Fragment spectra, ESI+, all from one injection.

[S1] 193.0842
50-100%: 135.0803 193.0839 [precursor]. 15-50%: 93.0703 [C7H9+] 105.0701 [C8H9+] 107.0858 [C8H11+] 119.0857 [C9H11+] 133.0648 [C9H9O+] 133.1011 135.0441 147.0440 147.0802 149.0960 161.0596 177.0908.
Call: Tentative composition C9H14NaO3+. The call may need more than this one scan. It comes off at 2.1 min.

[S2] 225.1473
50-100%: 99.0444 [C5H7O2+] 121.1012 123.0805 149.0959 167.0701 [C9H11O3+] 207.1368. 15-50%: 93.0703 [C7H9+] 95.0495 [C6H7O+] 107.0858 [C8H11+] 109.0650 [C7H9O+] 119.0856 [C9H11+] 139.0752 [C8H11O2+] 161.1323 [C12H17+] 177.0544.
Call: C13H21O3+; most likely C13H20O3 as [M+H]+. No structure assigned. It comes off at 2.1 min.

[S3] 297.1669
50-100%: 297.1665 [precursor]. 4-15%: 181.0493. 0-4%: 95.0495 [C6H7O+] 97.0651 [C6H9O+] 99.0444 [C5H7O2+] 109.0650 [C7H9O+] 111.0806 [C7H11O+] 123.0804 153.0907 165.0905 181.0880 279.1257 279.1617 281.1415.
Call: Tentative composition C14H26NaO5+. It comes off at 2.1 min.

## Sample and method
Source given for the study: drinking fountain
Instrument: Q Exactive
Preparation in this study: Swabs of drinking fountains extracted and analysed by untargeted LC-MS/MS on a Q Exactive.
Setting: public drinking fountain
Material: drinking fountain swab
Project: Wide MS Course Human Habitat Group 5
Accession: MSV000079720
